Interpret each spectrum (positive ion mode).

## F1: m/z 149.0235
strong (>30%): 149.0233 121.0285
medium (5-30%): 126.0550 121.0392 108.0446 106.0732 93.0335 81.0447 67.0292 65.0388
Ion formula C8H5O3+; adduct and structure open. Observed at 8.4 min.

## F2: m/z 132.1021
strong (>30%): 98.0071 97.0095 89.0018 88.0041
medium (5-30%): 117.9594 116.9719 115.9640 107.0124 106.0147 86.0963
Ion formula C6H14NO2+; adduct and structure open. Some main peaks are unassigned, so the spectrum may be mixed. Observed at 8.3 min.

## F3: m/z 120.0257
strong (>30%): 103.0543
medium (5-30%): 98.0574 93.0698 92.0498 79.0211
Unknown. Observed at 8.3 min.

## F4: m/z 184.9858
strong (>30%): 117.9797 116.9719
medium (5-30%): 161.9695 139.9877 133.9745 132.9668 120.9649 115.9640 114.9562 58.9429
Likely inorganic or metal-containing ion. Observed at 8.3 min.

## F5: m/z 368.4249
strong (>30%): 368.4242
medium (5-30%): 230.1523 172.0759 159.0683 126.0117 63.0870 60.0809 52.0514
Ion formula C25H54N+; adduct and structure open. A better scan would help confirm this. Observed at 8.3 min.

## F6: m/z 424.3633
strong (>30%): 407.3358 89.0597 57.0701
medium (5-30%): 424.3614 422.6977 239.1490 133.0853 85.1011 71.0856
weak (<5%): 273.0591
[M+NH4]+ of C22H46O6; probably Laureth-5, CCCCCCCCCCCCOCCOCCOCCOCCOCCO or a near isomer. Class: Organooxygen compounds. Observed at 8.3 min.
Chance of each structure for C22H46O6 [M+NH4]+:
Laureth-5, CCCCCCCCCCCCOCCOCCOCCOCCOCCO (75%)
not listed (25%)

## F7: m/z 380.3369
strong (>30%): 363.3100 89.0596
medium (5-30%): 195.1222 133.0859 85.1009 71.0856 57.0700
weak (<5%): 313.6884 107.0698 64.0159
[M+NH4]+ of C20H42O5; probably 3,6,9,12-Tetraoxatetracosan-1-ol, CCCCCCCCCCCCOCCOCCOCCOCCO or a near isomer. Class: Organooxygen compounds. Observed at 8.3 min.
Chance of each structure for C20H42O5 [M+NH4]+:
3,6,9,12-Tetraoxatetracosan-1-ol, CCCCCCCCCCCCOCCOCCOCCOCCO (77%)
2-[2-[2-[2-(9-methylundecoxy)ethoxy]ethoxy]ethoxy]ethanol, CCC(C)CCCCCCCCOCCOCCOCCOCCO (3%)
2-[2-[2-[2-(10-methylundecoxy)ethoxy]ethoxy]ethoxy]ethanol, CC(C)CCCCCCCCCOCCOCCOCCOCCO (3%)
not listed (17%)

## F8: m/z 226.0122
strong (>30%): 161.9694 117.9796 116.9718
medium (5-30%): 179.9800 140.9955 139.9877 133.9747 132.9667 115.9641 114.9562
Likely inorganic or metal-containing ion. Observed at 8.3 min.

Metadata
Species: Pseudomonas aeruginosa
MS platform: Q Exactive
Preparation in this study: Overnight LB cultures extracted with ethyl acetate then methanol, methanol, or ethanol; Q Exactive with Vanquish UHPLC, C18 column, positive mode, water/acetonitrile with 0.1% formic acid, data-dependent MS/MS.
Strain: isolate VVP10
Medium: Lysogeny Broth (LB)
Extract: ethyl acetate then methanol
Health: cystic fibrosis clinical isolate
Material: culture
Data set: P aeruginosa specialized metabolome
